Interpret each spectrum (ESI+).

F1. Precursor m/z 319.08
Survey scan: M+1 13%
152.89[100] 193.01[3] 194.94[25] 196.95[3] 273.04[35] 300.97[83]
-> Ion formula probably C16H15O7+. This spectrum alone may not be enough to confirm it. RT = 2375 s Collision energy 35.

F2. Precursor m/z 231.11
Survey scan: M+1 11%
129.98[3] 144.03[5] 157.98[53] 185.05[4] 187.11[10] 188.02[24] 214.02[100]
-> Ion formula probably C13H15N2O2+. This spectrum alone may not be enough to confirm it. RT = 2377 s Collision energy 35.

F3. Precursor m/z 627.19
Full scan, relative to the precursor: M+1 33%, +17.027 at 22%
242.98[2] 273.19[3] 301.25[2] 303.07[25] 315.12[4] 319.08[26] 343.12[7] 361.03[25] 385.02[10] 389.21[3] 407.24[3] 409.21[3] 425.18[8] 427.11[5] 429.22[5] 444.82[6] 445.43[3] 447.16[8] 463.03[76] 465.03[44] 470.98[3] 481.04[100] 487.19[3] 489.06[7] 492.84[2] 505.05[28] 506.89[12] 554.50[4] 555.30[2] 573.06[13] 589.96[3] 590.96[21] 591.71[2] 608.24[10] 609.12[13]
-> Ion formula probably C28H35O16+. This spectrum alone may not be enough to confirm it. RT = 2383 s Collision energy 35.

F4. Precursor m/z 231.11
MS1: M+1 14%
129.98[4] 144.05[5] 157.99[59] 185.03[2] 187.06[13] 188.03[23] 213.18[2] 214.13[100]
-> Ion formula probably C13H15N2O2+. This spectrum alone may not be enough to confirm it. RT = 2383 s Collision energy 35.

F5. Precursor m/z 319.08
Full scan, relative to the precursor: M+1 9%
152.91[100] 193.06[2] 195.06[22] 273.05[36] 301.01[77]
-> Ion formula probably C16H15O7+. This spectrum alone may not be enough to confirm it. RT = 2384 s Collision energy 35.

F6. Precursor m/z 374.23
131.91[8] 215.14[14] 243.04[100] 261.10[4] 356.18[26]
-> Ion formula probably C17H32N3O6+. This spectrum alone may not be enough to confirm it. RT = 2411 s Collision energy 35.

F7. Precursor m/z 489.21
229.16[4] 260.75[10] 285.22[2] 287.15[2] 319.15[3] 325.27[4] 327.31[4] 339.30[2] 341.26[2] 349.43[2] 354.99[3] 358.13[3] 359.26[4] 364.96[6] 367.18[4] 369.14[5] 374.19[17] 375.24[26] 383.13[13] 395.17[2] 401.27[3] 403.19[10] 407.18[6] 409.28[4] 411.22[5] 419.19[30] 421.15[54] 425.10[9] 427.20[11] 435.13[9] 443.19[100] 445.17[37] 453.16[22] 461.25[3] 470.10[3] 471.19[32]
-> Ion formula probably C26H33O9+. This spectrum alone may not be enough to confirm it. RT = 2423 s Collision energy 35.

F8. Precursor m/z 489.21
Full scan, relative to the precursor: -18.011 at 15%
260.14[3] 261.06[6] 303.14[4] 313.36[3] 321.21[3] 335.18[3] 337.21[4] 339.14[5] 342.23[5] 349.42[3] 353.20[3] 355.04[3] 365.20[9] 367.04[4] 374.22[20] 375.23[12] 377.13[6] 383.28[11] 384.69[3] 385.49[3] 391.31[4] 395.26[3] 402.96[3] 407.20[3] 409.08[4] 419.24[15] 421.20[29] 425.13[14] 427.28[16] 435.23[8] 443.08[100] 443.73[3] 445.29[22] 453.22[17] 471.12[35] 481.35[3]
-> Ion formula probably C26H33O9+. This spectrum alone may not be enough to confirm it. RT = 2429 s Collision energy 35.

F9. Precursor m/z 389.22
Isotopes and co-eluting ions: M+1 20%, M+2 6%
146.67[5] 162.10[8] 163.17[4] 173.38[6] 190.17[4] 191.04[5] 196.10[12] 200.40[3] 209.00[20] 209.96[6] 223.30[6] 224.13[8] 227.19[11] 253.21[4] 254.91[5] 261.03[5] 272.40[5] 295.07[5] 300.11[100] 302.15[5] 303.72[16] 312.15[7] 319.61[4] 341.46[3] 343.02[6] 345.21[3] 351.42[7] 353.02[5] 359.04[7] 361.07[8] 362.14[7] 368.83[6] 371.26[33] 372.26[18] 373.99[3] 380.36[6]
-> Ion formula probably C19H33O8+. This spectrum alone may not be enough to confirm it. RT = 2430 s Collision energy 35.

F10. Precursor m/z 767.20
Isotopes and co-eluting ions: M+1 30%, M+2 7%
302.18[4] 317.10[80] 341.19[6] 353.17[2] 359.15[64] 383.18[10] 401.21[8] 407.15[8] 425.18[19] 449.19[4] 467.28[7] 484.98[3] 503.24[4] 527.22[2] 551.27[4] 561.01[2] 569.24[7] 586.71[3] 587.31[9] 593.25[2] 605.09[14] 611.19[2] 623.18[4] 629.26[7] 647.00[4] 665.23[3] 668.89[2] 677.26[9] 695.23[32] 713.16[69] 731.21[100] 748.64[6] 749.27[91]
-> Ion formula probably C34H39O20+. This spectrum alone may not be enough to confirm it. Estimated probability 0.63. RT = 2433 s Collision energy 35.

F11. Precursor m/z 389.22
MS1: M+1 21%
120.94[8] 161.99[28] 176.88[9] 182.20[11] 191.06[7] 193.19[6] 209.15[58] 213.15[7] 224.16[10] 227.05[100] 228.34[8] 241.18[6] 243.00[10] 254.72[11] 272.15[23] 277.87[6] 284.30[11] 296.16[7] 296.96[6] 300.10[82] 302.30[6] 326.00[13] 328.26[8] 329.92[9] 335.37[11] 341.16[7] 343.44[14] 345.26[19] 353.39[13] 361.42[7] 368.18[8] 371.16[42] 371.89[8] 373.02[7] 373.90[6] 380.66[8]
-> Ion formula probably C19H33O8+. This spectrum alone may not be enough to confirm it. RT = 2436 s Collision energy 35.

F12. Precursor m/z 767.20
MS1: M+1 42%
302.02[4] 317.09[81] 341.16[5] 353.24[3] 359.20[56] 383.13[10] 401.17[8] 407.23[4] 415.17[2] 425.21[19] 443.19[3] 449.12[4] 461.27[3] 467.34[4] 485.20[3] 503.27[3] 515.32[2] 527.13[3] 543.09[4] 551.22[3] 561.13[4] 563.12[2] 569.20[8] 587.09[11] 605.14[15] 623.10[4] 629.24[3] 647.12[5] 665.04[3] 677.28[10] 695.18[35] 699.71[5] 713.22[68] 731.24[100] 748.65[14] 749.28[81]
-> Ion formula probably C34H39O20+. This spectrum alone may not be enough to confirm it. RT = 2436 s Collision energy 35.

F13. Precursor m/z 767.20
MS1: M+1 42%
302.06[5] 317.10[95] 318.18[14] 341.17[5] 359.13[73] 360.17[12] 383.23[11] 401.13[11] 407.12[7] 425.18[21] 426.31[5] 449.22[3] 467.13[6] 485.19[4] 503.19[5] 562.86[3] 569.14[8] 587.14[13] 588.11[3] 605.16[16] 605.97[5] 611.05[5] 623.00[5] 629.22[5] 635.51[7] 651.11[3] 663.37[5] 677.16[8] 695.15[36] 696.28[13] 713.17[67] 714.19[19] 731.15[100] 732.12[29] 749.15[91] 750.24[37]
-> Ion formula probably C34H39O20+. This spectrum alone may not be enough to confirm it. RT = 2437 s Collision energy 35.

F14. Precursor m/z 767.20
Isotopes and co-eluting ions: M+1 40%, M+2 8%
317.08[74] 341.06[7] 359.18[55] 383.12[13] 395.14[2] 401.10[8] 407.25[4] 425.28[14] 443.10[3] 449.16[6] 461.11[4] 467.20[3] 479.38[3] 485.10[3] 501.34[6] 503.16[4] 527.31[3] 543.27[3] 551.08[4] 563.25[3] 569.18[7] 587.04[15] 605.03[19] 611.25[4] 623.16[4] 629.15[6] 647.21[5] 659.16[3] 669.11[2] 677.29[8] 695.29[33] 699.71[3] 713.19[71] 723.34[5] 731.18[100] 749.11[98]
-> Ion formula probably C34H39O20+. This spectrum alone may not be enough to confirm it. Estimated probability 0.75. RT = 2440 s Collision energy 35.

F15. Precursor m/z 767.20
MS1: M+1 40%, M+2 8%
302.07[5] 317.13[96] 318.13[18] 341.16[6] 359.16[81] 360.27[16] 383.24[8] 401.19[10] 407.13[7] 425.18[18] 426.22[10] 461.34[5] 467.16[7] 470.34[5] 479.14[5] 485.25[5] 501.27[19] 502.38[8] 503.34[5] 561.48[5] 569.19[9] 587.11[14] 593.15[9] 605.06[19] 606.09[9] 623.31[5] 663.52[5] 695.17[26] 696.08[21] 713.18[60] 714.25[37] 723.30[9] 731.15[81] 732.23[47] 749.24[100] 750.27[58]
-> Ion formula probably C34H39O20+. This spectrum alone may not be enough to confirm it. RT = 2441 s Collision energy 35.

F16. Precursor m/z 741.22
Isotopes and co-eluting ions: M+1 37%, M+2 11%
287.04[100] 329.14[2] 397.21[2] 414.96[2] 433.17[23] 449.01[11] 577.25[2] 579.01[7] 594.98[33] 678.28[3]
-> Ion formula probably C33H41O19+. This spectrum alone may not be enough to confirm it. Estimated probability 0.71. RT = 2448 s Collision energy 35.
Ranked candidates for C33H40O19 [M+H]+: Kaempferol-3-Glucoside-2''-Rhamnoside-7-Rhamnoside, CC1OC(Oc2cc(O)c3c(=O)c(OC4OC(CO)C(O)C(O)C4OC4OC(C)C(O)C(O)C4O)c(-c4ccc(O)cc4)oc3c2)C(O)C(O)C1O 16% | CC1OC(Oc2c(-c3ccc(O)cc3)oc3cc(OC4OC(CO)C(O)C(O)C4OC4OC(C)C(O)C(O)C4O)cc(O)c3c2=O)C(O)C(O)C1O 8% | CC1OC(Oc2cc(O)c3c(=O)c(OC4OC(C)C(O)C(O)C4OC4OC(CO)C(O)C(O)C4O)c(-c4ccc(O)cc4)oc3c2)C(O)C(O)C1O 6% | CC1OC(Oc2cc(O)c3c(=O)c(OC4OC(C)C(OC5OC(CO)C(O)C(O)C5O)C(O)C4O)c(-c4ccc(O)cc4)oc3c2)C(O)C(O)C1O 5% | Grosvenorine, CC1OC(Oc2c(-c3ccc(O)cc3)oc3cc(OC4OC(C)C(O)C(O)C4OC4OC(CO)C(O)C(O)C4O)cc(O)c3c2=O)C(O)C(O)C1O 4% | not listed 61%

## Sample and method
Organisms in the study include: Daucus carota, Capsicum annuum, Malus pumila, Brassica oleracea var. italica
MS platform: LTQ-FT (Thermo Fisher Scientific)
Sample metadata: tissue: peeled fruit; isolate: KDRI2022_SE62_KP010; organism: Citrus unshiu
Data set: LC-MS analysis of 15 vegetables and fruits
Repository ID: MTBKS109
